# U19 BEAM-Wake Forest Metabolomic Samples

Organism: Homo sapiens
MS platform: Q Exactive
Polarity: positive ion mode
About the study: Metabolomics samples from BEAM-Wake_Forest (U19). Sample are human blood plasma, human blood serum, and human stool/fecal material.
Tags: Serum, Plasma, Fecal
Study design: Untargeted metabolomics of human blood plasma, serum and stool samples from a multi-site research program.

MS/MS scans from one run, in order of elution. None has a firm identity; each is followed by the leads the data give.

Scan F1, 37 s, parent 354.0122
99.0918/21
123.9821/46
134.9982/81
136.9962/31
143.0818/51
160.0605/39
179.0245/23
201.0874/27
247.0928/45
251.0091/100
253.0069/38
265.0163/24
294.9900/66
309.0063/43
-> Likely iron adduct ion: FeC10H15N2O7Na+.

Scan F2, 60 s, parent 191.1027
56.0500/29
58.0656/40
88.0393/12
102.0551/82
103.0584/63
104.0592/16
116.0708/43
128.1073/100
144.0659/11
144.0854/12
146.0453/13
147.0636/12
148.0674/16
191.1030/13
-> The ion is C7H15N2O4+.

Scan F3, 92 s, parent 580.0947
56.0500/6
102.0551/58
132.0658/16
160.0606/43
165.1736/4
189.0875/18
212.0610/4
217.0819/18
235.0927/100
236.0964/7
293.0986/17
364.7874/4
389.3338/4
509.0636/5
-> By mass alone: 160.0606 C6H10NO4+, 132.0658 C5H10NO3+, 102.0551 C4H8NO2+, 56.0500 C3H6N+. Formula: undetermined. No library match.

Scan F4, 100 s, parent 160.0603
56.0500/13 (C3H6N+ (loss of C3H4O4))
60.0449/13 (C2H6NO+ (loss of C4H4O3))
74.0604/20 (C3H8NO+ (loss of C3H2O3))
86.0602/41 (C4H8NO+ (loss of C2H2O3))
88.0394/29 (C3H6NO2+ (loss of C3H4O2))
102.0551/29 (C4H8NO2+ (loss of C2H2O2))
105.0337/28
113.9639/42
114.0552/30 (C5H8NO2+ (loss of CH2O2))
118.0653/23
129.0662/62
130.0502/13 (C5H8NO3+ (loss of CH2O))
132.0659/100 (C5H10NO3+ (loss of CO))
160.0606/21 (C6H10NO4+ (precursor))
-> The ion is C6H10NO4+.
Ranked candidates: N-(2-hydroxyethyl)iminodiacetic acid, O=C(O)CN(CCO)CC(=O)O as [M+H-H2O]+, p=0.26 | 2-(2-oxomorpholin-4-yl)acetic acid, O=C(O)CN1CCOC(=O)C1 as [M+H]+, p=0.05 | other, p=0.69

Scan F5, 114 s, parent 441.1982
56.0500/11 (C3H6N+)
60.0830/3
91.8872/3
91.8897/5
102.0551/58 (C4H8NO2+)
154.8020/3
159.0765/13 (C6H11N2O3+)
177.0873/100 (C6H13N2O4+)
178.0907/6
193.9292/3
335.0670/4
-> Ion formula probably C19H29N4O8+.

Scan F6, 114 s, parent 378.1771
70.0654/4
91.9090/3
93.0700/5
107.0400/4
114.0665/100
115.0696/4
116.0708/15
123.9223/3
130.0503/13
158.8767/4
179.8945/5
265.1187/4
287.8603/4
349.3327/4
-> By mass alone: 130.0503 C5H8NO3+, 116.0708 C5H10NO2+, 114.0665 C4H8N3O+. Candidate ion formulas, none certain: C17H24N5O5+, score 0.15. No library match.

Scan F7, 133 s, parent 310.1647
60.0813/14 (C3H10N+)
64.9602/7
85.0286/100 (C4H5O2+)
101.0176/7
130.0504/27 (C5H8NO3+ (loss of C11H16O2))
149.0603/26 (C9H9O2+ (loss of C7H15NO3))
175.0349/27
180.0273/19
196.9395/7
198.0382/10
251.0921/11 (C13H15O5+ (loss of C3H9N))
251.7139/7
256.0221/8
310.1651/38 (C16H24NO5+ (precursor))
-> The ion is C16H24NO5+. A better scan would help confirm this.

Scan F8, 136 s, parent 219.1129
90.9768/12
120.0810/100 (C8H10N+ (loss of C4H5NO2))
121.0849/7
121.1018/7 (C9H13+ (loss of C3H2N2O2))
146.0967/11 (C10H12N+ (loss of C2H3NO2))
154.9324/7
156.0675/6
167.1074/10
169.9702/7
172.9429/7
177.9677/14
191.1189/9 (C11H15N2O+ (loss of CO))
200.1286/12
219.1129/21 (C12H15N2O2+ (precursor))
-> Ion C12H15N2O2+, likely [M+H]+ of C12H14N2O2; structure open.

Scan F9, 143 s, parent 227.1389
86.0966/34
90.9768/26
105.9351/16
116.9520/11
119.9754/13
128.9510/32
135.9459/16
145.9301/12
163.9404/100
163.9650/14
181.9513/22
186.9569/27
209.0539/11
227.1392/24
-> The ion is C11H19N2O3+. A better scan would help confirm this. Much of the strong signal is not assigned to this ion.

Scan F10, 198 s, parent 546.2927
89.0596/8 (C4H9O2+)
133.0861/6 (C6H13O3+)
229.1945/7 (C17H25+)
253.1953/8 (C19H25+)
255.2107/8 (C19H27+)
271.2057/33 (C19H27O+)
281.1895/4
289.2165/14 (C19H29O2+)
299.2000/25
300.2036/8
317.2109/21 (C20H29O3+)
318.2147/5
335.2217/100 (C20H31O4+)
336.2245/22
-> Ion C26H44NO11+, likely [M+NH4]+ of C26H40O11; structure open.

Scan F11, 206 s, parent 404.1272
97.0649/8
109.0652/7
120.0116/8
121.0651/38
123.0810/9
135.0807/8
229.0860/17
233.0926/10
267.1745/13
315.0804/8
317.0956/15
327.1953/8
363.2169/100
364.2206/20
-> By mass alone: 135.0807 C9H11O+, 123.0810 C8H11O+, 121.0651 C8H9O+, 109.0652 C7H9O+, 97.0649 C6H9O+. Formula: undetermined. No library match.

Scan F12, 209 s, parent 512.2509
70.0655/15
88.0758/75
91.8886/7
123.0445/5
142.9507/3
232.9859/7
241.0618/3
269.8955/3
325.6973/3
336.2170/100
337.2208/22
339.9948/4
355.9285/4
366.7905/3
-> By mass alone: 123.0445 C7H7O2+, 88.0758 C4H10NO+, 70.0655 C4H8N+. Formula: undetermined. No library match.

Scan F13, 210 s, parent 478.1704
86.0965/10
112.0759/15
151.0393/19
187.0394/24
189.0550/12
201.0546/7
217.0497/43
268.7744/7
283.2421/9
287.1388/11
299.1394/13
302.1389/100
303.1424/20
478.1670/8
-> Losses from the precursor: C6H8O6 to 302.1389. By mass alone: 112.0759 C6H10NO+, 86.0965 C5H12N+. Formula: undetermined. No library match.

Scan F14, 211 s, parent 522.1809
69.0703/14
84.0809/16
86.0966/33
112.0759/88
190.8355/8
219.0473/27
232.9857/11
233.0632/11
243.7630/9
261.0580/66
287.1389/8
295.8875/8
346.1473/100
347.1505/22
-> By mass alone: 112.0759 C6H10NO+, 86.0966 C5H12N+, 84.0809 C5H10N+, 69.0703 C5H9+. Formula: undetermined. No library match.

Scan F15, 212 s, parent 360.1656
69.0702/17 (C5H9+)
81.0701/7 (C6H9+)
83.0855/6 (C6H11+)
91.8888/10
95.0854/6 (C7H11+)
98.0602/24 (C5H8NO+)
110.0603/20 (C6H8NO+)
166.1231/9 (C10H16NO+ (loss of C6H10O7))
167.1069/8 (C10H15O2+ (loss of C6H11NO6))
168.1384/23 (C10H18NO+ (loss of C6H8O7))
184.1337/100 (C10H18NO2+ (loss of C6H8O6))
185.1369/10
209.2437/7
254.2643/6
-> Ion formula probably C16H26NO8+.

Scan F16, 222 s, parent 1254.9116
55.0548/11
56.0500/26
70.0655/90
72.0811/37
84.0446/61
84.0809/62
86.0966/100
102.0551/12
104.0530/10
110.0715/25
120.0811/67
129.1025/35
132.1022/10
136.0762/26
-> By mass alone: 136.0762 C8H10NO+, 132.1022 C6H14NO2+, 129.1025 C6H13N2O+, 120.0811 C8H10N+, 110.0715 C5H8N3+, 102.0551 C4H8NO2+, 86.0966 C5H12N+, 84.0809 C5H10N+, 84.0446 C4H6NO+, 72.0811 C4H10N+, 70.0655 C4H8N+, 56.0500 C3H6N+, 55.0548 C4H7+. Formula: undetermined. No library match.

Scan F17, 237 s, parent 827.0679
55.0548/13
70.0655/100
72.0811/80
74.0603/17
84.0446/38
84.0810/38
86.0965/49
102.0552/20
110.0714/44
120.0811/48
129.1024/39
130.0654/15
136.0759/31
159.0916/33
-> By mass alone: 159.0916 C10H11N2+, 136.0759 C8H10NO+, 130.0654 C9H8N+, 129.1024 C6H13N2O+, 120.0811 C8H10N+, 110.0714 C5H8N3+, 102.0552 C4H8NO2+, 86.0965 C5H12N+, 84.0810 C5H10N+, 84.0446 C4H6NO+, 74.0603 C3H8NO+, 72.0811 C4H10N+, 70.0655 C4H8N+, 55.0548 C4H7+. Formula: undetermined. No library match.

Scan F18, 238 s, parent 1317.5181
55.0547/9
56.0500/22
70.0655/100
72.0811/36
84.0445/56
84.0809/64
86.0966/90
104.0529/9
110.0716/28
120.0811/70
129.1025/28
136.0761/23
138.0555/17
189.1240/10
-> By mass alone: 138.0555 C7H8NO2+, 136.0761 C8H10NO+, 129.1025 C6H13N2O+, 120.0811 C8H10N+, 110.0716 C5H8N3+, 86.0966 C5H12N+, 84.0809 C5H10N+, 84.0445 C4H6NO+, 72.0811 C4H10N+, 70.0655 C4H8N+, 56.0500 C3H6N+, 55.0547 C4H7+. Formula: undetermined. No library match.

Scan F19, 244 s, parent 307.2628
81.0701/35 (C6H9+)
90.9767/100
93.0700/62 (C7H9+)
95.0856/54 (C7H11+)
107.0857/56 (C8H11+)
109.1013/93 (C8H13+ (loss of C12H22O2))
121.1015/38 (C9H13+ (loss of C11H22O2))
123.1171/26 (C9H15+ (loss of C11H20O2))
127.1119/26 (C8H15O+ (loss of C12H20O))
147.1172/23 (C11H15+ (loss of C9H20O2))
149.1328/69 (C11H17+ (loss of C9H18O2))
151.1485/20 (C11H19+ (loss of C9H16O2))
203.1798/31 (C15H23+ (loss of C5H12O2))
255.8809/47
-> Ion C20H35O2+, likely [M+H]+ of C20H34O2; structure open.

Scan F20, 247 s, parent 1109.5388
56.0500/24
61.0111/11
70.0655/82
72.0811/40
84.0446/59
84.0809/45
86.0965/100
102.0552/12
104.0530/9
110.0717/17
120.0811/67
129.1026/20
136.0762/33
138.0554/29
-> By mass alone: 138.0554 C7H8NO2+, 136.0762 C8H10NO+, 129.1026 C6H13N2O+, 120.0811 C8H10N+, 110.0717 C5H8N3+, 102.0552 C4H8NO2+, 86.0965 C5H12N+, 84.0809 C5H10N+, 84.0446 C4H6NO+, 72.0811 C4H10N+, 70.0655 C4H8N+, 56.0500 C3H6N+. Formula: undetermined. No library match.

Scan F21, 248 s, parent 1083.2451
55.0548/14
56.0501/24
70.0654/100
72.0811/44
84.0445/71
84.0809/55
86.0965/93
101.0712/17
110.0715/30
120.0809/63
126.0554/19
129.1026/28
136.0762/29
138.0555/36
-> By mass alone: 138.0555 C7H8NO2+, 136.0762 C8H10NO+, 129.1026 C6H13N2O+, 126.0554 C6H8NO2+, 120.0809 C8H10N+, 110.0715 C5H8N3+, 101.0712 C4H9N2O+, 86.0965 C5H12N+, 84.0809 C5H10N+, 84.0445 C4H6NO+, 72.0811 C4H10N+, 70.0654 C4H8N+, 56.0501 C3H6N+, 55.0548 C4H7+. Formula: undetermined. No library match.

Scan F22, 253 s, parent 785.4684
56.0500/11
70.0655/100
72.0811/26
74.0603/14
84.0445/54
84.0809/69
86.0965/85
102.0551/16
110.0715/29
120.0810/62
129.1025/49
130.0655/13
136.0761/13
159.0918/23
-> By mass alone: 159.0918 C10H11N2+, 136.0761 C8H10NO+, 130.0655 C9H8N+, 129.1025 C6H13N2O+, 120.0810 C8H10N+, 110.0715 C5H8N3+, 102.0551 C4H8NO2+, 86.0965 C5H12N+, 84.0809 C5H10N+, 84.0445 C4H6NO+, 74.0603 C3H8NO+, 72.0811 C4H10N+, 70.0655 C4H8N+, 56.0500 C3H6N+. Formula: undetermined. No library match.

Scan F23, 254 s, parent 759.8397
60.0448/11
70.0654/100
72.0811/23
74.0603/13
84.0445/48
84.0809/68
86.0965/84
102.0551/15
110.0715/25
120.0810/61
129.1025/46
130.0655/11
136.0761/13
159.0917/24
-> By mass alone: 159.0917 C10H11N2+, 136.0761 C8H10NO+, 130.0655 C9H8N+, 129.1025 C6H13N2O+, 120.0810 C8H10N+, 110.0715 C5H8N3+, 102.0551 C4H8NO2+, 86.0965 C5H12N+, 84.0809 C5H10N+, 84.0445 C4H6NO+, 74.0603 C3H8NO+, 72.0811 C4H10N+, 70.0654 C4H8N+, 60.0448 C2H6NO+. Formula: undetermined. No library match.

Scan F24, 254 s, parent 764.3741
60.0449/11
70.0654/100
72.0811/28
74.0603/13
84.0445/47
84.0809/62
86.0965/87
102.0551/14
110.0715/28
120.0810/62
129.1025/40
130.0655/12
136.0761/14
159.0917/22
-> By mass alone: 159.0917 C10H11N2+, 136.0761 C8H10NO+, 130.0655 C9H8N+, 129.1025 C6H13N2O+, 120.0810 C8H10N+, 110.0715 C5H8N3+, 102.0551 C4H8NO2+, 86.0965 C5H12N+, 84.0809 C5H10N+, 84.0445 C4H6NO+, 74.0603 C3H8NO+, 72.0811 C4H10N+, 70.0654 C4H8N+, 60.0449 C2H6NO+. Formula: undetermined. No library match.

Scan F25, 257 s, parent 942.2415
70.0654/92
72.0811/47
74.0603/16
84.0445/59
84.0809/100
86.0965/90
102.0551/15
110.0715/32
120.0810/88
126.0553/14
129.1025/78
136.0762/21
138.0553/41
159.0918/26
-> By mass alone: 159.0918 C10H11N2+, 138.0553 C7H8NO2+, 136.0762 C8H10NO+, 129.1025 C6H13N2O+, 126.0553 C6H8NO2+, 120.0810 C8H10N+, 110.0715 C5H8N3+, 102.0551 C4H8NO2+, 86.0965 C5H12N+, 84.0809 C5H10N+, 84.0445 C4H6NO+, 74.0603 C3H8NO+, 72.0811 C4H10N+, 70.0654 C4H8N+. Formula: undetermined. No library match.

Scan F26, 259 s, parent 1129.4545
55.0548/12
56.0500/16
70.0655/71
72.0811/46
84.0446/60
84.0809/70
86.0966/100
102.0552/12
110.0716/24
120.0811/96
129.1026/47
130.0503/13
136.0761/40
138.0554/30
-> By mass alone: 138.0554 C7H8NO2+, 136.0761 C8H10NO+, 130.0503 C5H8NO3+, 129.1026 C6H13N2O+, 120.0811 C8H10N+, 110.0716 C5H8N3+, 102.0552 C4H8NO2+, 86.0966 C5H12N+, 84.0809 C5H10N+, 84.0446 C4H6NO+, 72.0811 C4H10N+, 70.0655 C4H8N+, 56.0500 C3H6N+, 55.0548 C4H7+. Formula: undetermined. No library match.

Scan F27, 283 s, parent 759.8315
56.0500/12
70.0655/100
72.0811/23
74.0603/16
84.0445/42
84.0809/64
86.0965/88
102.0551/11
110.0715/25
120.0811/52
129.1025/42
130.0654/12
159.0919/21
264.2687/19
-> By mass alone: 159.0919 C10H11N2+, 130.0654 C9H8N+, 129.1025 C6H13N2O+, 120.0811 C8H10N+, 110.0715 C5H8N3+, 102.0551 C4H8NO2+, 86.0965 C5H12N+, 84.0809 C5H10N+, 84.0445 C4H6NO+, 74.0603 C3H8NO+, 72.0811 C4H10N+, 70.0655 C4H8N+, 56.0500 C3H6N+. Formula: undetermined. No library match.

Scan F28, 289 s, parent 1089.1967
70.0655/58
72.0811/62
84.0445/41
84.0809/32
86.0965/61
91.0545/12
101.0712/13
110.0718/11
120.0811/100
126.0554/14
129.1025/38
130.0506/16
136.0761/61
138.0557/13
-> By mass alone: 138.0557 C7H8NO2+, 136.0761 C8H10NO+, 130.0506 C5H8NO3+, 129.1025 C6H13N2O+, 126.0554 C6H8NO2+, 120.0811 C8H10N+, 110.0718 C5H8N3+, 101.0712 C4H9N2O+, 91.0545 C7H7+, 86.0965 C5H12N+, 84.0809 C5H10N+, 84.0445 C4H6NO+, 72.0811 C4H10N+, 70.0655 C4H8N+. Formula: undetermined. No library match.

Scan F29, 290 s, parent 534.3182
86.0966/15 (C5H12N+)
104.1071/100 (C5H14NO+)
105.1105/5
146.9821/5 (C2H5NaO4P+)
475.2436/21 (C21H41NaO8P+ (loss of C3H9N))
476.2462/4
534.3178/3 (C24H50NNaO8P+ (precursor))
-> Tentatively the lipid LPC 16:0;O (C24H50NO8P, [M+Na]+).
